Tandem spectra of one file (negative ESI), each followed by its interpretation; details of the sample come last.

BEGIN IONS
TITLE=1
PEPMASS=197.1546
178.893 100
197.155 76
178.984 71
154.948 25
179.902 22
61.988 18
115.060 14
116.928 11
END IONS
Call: Tentative composition C12H21O2-. The spectrum may be mixed. RT 3.1 min. Energy setting: 40.

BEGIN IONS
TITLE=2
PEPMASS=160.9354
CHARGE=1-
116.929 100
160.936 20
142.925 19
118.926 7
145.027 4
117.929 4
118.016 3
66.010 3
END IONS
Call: Likely inorganic or metal-containing ion. RT 3.2 min. Energy setting: 40.

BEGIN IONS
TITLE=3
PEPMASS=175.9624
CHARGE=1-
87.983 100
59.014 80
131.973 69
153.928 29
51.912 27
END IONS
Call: Likely inorganic or metal-containing ion. This scan alone may not settle the call. RT 3.2 min. Energy setting: 40.

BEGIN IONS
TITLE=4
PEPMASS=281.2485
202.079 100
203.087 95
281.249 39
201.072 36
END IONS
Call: Composition C18H33O2-; not identified further. Some main peaks are unassigned, so the spectrum may be mixed. RT 3.2 min. Energy setting: 40.

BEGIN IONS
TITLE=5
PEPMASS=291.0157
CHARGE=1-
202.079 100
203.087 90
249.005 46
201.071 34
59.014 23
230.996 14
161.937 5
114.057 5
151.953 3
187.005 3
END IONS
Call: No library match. Formula: undetermined. Precursor loses C2H2O to 249.005, C2H4O2 to 230.996. RT 3.2 min. Energy setting: 40.

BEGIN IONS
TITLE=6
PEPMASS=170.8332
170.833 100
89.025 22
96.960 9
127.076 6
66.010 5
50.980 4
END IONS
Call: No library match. Formula: undetermined. RT 3.2 min. Energy setting: 40.

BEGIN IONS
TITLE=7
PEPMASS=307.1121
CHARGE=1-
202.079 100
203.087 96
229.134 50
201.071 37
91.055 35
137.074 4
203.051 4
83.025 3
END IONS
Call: Tentative composition C15H19N2O3S-. This spectrum alone may not be enough to confirm it. RT 3.2 min. Energy setting: 40.
Ranked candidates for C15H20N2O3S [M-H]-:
benzylpenilloic acid, CC1(C)SC(CNC(=O)Cc2ccccc2)NC1C(=O)O, p=0.45
something else, p=0.55
Peak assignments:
91.055 C7H7-
203.051 C7H11N2O3S-
229.134 C14H17N2O- (CH2O2S lost)

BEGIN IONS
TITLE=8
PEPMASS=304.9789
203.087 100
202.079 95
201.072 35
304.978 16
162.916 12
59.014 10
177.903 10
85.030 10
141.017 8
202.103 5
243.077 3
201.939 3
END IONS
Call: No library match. Formula: undetermined. RT 3.2 min. Energy setting: 40.

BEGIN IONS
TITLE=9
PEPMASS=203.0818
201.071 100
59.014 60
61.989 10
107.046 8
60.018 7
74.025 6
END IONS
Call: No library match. Formula: undetermined. The spectrum may be mixed. RT 3.3 min. Energy setting: 60.

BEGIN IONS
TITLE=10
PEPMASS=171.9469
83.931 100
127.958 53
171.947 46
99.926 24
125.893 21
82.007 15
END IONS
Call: Likely inorganic or metal-containing ion. RT 3.1 min. Energy setting: 40.

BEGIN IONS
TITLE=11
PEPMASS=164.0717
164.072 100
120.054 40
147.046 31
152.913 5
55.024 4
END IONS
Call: Likely formula C9H11NO2 ([M-H]-, ion C9H10NO2-). The spectrum may be mixed. RT 3.3 min. Energy setting: 10.

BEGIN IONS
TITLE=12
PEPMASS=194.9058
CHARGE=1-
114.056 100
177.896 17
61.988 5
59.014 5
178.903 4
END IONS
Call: Likely inorganic or metal-containing ion. This scan alone may not settle the call. RT 3.2 min. Energy setting: 40.

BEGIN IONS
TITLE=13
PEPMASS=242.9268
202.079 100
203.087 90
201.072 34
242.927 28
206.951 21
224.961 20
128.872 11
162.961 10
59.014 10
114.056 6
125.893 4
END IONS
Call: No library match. Formula: undetermined. Precursor loses HCl to 206.951, HPO3 to 162.961. RT 3.2 min. Energy setting: 40.

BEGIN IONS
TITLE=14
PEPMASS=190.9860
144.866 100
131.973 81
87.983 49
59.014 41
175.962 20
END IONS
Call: Likely inorganic or metal-containing ion. RT 3.2 min. Energy setting: 40.

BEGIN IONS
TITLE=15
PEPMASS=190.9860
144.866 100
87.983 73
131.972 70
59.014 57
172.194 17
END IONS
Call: Likely inorganic or metal-containing ion. RT 3.1 min. Energy setting: 40.

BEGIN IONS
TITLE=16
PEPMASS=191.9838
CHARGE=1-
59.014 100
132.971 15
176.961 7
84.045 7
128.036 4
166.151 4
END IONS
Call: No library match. Formula: undetermined. RT 3.3 min. Energy setting: 40.

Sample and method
MS platform: Thermo Orbitrap Exploris 120
Run type: pooled QC
Sample metadata: material: Colon; chromatography: HILIC; Atlantis Premier BEH Z-HILIC Column (2.1 × 100 mm, 1.7 μm)
Dataset: Metabolic Flux Analysis of Glycolysis and the Pentose Phosphate Pathway Using U-¹³C-Glucose Stable Isotope Tracing in WT type and TIGAR-knockout HIEC-6 cells
Repository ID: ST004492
